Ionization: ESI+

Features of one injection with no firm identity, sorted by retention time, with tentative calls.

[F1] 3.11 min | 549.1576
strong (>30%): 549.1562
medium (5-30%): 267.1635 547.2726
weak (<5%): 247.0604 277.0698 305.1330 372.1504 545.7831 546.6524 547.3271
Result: The ion is C24H30NaO13+. Another ion of the same compound would help confirm this.

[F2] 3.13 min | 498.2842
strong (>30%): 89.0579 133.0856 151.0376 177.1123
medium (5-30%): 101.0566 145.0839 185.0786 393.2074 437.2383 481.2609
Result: Ion formula probably C29H40NO6+. A better scan would help confirm this. Confidence 0.81.
Annotated peaks: 151.0376 C8H7O3+ | 393.2074 C28H27NO+•

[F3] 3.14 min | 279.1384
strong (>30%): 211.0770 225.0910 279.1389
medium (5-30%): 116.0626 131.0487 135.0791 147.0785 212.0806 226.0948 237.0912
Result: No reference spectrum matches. No formula scored well. Mass differences fit C3H6 to 237.0912.

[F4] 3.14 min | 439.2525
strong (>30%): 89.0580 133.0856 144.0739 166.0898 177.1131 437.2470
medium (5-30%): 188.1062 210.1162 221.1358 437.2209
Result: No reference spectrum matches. No formula scored well. Fragments with one fitting formula: 133.0856 C6H13O3+. Commonly read as 133.0856 (polyethylene glycol unit), though other structures fit.

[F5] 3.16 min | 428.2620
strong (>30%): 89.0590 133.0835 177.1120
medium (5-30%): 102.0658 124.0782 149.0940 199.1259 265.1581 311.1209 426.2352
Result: Ion formula probably C22H38NO7+. A better scan would help confirm this. Confidence 0.80.
Annotated peaks: 89.0590 C4H9O2+ | 177.1120 C8H17O4+ | 265.1581 C19H21O+

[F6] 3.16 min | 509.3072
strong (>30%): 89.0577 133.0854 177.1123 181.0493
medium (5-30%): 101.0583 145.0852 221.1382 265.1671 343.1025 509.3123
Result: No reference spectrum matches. No formula scored well. Fragments with one fitting formula: 133.0854 C6H13O3+. Commonly read as 133.0854 (polyethylene glycol unit), though other structures fit.

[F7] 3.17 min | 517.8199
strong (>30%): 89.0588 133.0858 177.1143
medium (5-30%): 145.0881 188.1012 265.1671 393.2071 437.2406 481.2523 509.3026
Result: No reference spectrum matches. No formula scored well. Fragments with one fitting formula: 133.0858 C6H13O3+, 89.0588 C4H9O2+. Commonly read as 133.0858 (polyethylene glycol unit), 89.0588 (polyethylene glycol unit), though other structures fit.

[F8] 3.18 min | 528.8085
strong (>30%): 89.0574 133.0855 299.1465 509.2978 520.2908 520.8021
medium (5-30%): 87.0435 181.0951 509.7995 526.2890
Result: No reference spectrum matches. No formula scored well. Fragments with one fitting formula: 133.0855 C6H13O3+, 87.0435 C4H7O2+. Commonly read as 133.0855 (polyethylene glycol unit), though other structures fit.
